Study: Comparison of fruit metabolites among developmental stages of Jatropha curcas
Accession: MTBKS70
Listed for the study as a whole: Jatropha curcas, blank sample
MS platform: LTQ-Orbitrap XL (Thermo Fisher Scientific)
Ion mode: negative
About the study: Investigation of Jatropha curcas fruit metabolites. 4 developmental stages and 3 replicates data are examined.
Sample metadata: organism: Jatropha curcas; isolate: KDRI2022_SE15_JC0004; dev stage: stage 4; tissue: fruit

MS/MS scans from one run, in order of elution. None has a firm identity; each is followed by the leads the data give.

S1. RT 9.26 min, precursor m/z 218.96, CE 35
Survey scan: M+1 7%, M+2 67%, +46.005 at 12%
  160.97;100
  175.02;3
Best ion formula, uncertain: C8H5Cl2O3-.

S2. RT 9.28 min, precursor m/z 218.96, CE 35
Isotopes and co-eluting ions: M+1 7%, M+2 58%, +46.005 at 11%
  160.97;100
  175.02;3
Best ion formula, uncertain: C8H5Cl2O3-.

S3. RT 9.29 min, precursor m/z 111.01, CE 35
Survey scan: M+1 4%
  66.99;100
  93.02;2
Ion formula C5H3O3-; adduct and structure open. This scan alone may not settle the call.

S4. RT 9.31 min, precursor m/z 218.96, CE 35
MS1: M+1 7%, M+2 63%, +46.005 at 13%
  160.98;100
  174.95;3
Best ion formula, uncertain: C8H5Cl2O3-. This scan alone may not settle the call.

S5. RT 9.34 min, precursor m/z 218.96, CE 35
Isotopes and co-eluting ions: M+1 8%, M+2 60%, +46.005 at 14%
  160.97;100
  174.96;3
Ion formula C8H5Cl2O3-; adduct and structure open. This scan alone may not settle the call.

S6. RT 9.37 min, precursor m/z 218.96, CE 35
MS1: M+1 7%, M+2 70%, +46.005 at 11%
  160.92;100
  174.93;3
Ion formula C8H5Cl2O3-; adduct and structure open. This scan alone may not settle the call.

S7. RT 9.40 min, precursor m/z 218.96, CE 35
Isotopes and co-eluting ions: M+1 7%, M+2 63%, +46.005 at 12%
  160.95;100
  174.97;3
Tentatively 2,4-Dichlorophenoxyacetic acid, O=C(O)COc1ccc(Cl)cc1Cl (C8H6Cl2O3, [M-H]-).

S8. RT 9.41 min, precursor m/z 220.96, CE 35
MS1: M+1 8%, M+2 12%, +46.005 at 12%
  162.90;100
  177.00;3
Best ion formula, uncertain: C8H5Cl2O3-. The selected precursor is its M+2 isotope peak.

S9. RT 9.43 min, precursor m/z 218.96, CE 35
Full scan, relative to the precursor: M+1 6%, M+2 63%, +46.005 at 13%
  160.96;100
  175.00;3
Ion formula C8H5Cl2O3-; adduct and structure open. This scan alone may not settle the call.

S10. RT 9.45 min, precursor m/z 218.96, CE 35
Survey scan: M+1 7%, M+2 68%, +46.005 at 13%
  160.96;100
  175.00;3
Ion formula C8H5Cl2O3-; adduct and structure open. This scan alone may not settle the call.

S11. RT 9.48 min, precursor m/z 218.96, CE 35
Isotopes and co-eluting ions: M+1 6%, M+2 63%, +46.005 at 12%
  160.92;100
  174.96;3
Best ion formula, uncertain: C8H5Cl2O3-. This scan alone may not settle the call.

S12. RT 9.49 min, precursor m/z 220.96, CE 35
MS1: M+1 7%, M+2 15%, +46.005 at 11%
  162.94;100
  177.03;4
Best ion formula, uncertain: C8H5Cl2O3-. The selected precursor is its M+2 isotope peak.

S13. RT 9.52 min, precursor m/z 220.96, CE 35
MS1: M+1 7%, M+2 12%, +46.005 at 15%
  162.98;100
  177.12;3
Best ion formula, uncertain: C8H5Cl2O3-. The selected precursor is its M+2 isotope peak.

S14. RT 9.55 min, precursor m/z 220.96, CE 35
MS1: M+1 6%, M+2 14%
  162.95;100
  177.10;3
Ion formula C8H5Cl2O3-; adduct and structure open. The selected precursor is its M+2 isotope peak.

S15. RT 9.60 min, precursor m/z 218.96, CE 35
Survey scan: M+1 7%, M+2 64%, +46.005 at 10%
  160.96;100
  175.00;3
Ion formula C8H5Cl2O3-; adduct and structure open. This scan alone may not settle the call.
